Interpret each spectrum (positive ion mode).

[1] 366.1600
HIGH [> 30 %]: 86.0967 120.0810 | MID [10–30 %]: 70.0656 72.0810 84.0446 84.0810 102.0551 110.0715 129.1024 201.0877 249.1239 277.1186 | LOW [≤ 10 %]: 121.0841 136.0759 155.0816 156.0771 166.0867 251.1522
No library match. Formula candidates: C16H24N5O3S+, score 0.20. By mass alone: 156.0771 C6H10N3O2+, 155.0816 C7H11N2O2+, 136.0759 C8H10NO+, 120.0810 C8H10N+, 110.0715 C5H8N3+, 102.0551 C4H8NO2+, 86.0967 C5H12N+, 84.0810 C5H10N+, 84.0446 C4H6NO+, 72.0810 C4H10N+, 70.0656 C4H8N+. RT = 1.2 min

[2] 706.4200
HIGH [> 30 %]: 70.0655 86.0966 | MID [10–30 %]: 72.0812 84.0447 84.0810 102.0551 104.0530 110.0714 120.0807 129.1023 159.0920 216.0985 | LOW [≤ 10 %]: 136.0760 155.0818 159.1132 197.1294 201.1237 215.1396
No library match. Formula: undetermined. By mass alone: 159.1132 C7H15N2O2+, 159.0920 C10H11N2+, 155.0818 C7H11N2O2+, 136.0760 C8H10NO+, 120.0807 C8H10N+, 110.0714 C5H8N3+, 102.0551 C4H8NO2+, 86.0966 C5H12N+, 84.0810 C5H10N+, 84.0447 C4H6NO+, 72.0812 C4H10N+, 70.0655 C4H8N+. RT = 3.0 min

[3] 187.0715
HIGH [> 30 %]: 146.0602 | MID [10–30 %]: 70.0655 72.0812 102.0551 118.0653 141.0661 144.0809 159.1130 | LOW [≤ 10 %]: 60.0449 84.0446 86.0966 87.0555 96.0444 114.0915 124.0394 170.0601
Best ion formula, uncertain: C7H11N2O4+. This spectrum alone may not be enough to confirm it. Some main peaks are unassigned, so the spectrum may be mixed. RT = 0.7 min

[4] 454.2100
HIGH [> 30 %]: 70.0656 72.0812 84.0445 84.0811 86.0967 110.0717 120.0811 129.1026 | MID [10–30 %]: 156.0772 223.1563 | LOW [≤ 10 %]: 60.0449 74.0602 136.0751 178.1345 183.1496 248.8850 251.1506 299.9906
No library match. Formula: undetermined. By mass alone: 156.0772 C6H10N3O2+, 120.0811 C8H10N+, 110.0717 C5H8N3+, 86.0967 C5H12N+, 84.0811 C5H10N+, 84.0445 C4H6NO+, 74.0602 C3H8NO+, 72.0812 C4H10N+, 70.0656 C4H8N+, 60.0449 C2H6NO+. RT = 1.4 min

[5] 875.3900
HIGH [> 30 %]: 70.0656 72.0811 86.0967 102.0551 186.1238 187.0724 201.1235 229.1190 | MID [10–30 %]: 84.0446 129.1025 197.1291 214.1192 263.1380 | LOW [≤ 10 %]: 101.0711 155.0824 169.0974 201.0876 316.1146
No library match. Formula: undetermined. By mass alone: 169.0974 C8H13N2O2+, 155.0824 C7H11N2O2+, 102.0551 C4H8NO2+, 101.0711 C4H9N2O+, 86.0967 C5H12N+, 84.0446 C4H6NO+, 72.0811 C4H10N+, 70.0656 C4H8N+. RT = 2.9 min

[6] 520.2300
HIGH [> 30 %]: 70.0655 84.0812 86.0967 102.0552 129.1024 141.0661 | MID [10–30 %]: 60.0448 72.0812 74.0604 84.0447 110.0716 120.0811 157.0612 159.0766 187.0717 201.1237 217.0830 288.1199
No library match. Formula candidates: C25H34N3O9+, score 0.10. By mass alone: 159.0766 C6H11N2O3+, 157.0612 C6H9N2O3+, 141.0661 C6H9N2O2+, 120.0811 C8H10N+, 110.0716 C5H8N3+, 102.0552 C4H8NO2+, 86.0967 C5H12N+, 84.0812 C5H10N+, 84.0447 C4H6NO+, 74.0604 C3H8NO+, 72.0812 C4H10N+, 70.0655 C4H8N+, 60.0448 C2H6NO+. RT = 0.8 min

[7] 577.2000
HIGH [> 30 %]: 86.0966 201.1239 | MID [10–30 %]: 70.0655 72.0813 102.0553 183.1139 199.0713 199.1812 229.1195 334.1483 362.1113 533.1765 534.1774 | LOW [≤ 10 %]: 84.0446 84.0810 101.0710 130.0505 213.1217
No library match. Formula candidates: C22H33N4O14+, score 0.11. By mass alone: 130.0505 C5H8NO3+, 102.0553 C4H8NO2+, 101.0710 C4H9N2O+, 86.0966 C5H12N+, 84.0810 C5H10N+, 84.0446 C4H6NO+, 72.0813 C4H10N+, 70.0655 C4H8N+. RT = 1.2 min

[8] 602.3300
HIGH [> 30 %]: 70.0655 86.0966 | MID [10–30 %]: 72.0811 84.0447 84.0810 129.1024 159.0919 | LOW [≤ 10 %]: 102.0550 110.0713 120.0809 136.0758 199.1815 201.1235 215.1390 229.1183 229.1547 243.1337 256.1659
Likely formula C29H43N7O7 ([M+H]+, ion C29H44N7O7+). Confidence 0.78. RT = 3.1 min.
Possible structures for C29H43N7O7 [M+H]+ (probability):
- CC(C)CC(NC(=O)C(C)NC(=O)C(C)N)C(=O)NC(C)C(=O)NC(Cc1c[nH]c2ccccc12)C(=O)NC(C)C(=O)O (in silico): 0.17
- none of these: 0.83
Annotated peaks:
- 70.0655: C4H8N+
- 72.0811: C4H10N+
- 84.0447: C4H6NO+
- 84.0810: C5H10N+
- 86.0966: C5H12N+
- 102.0550: C4H8NO2+
- 110.0713: C5H8N3+
- 120.0809: C8H10N+
- 136.0758: C8H10NO+
- 159.0919: C10H11N2+
- 199.1815: C11H23N2O+
- 201.1235: C9H17N2O3+
- 215.1390: C10H19N2O3+
- 229.1183: C10H17N2O4+
- 229.1547: C11H21N2O3+
- 243.1337: C11H19N2O4+
- 256.1659: C12H22N3O3+

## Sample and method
Species: Mus musculus
Acquired on: Q Exactive
Extract: methanol-water (1:1)
Method: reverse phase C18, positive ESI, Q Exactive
Title: ABX 3D Mouse Plates 1-16
Keywords: 3DMouse
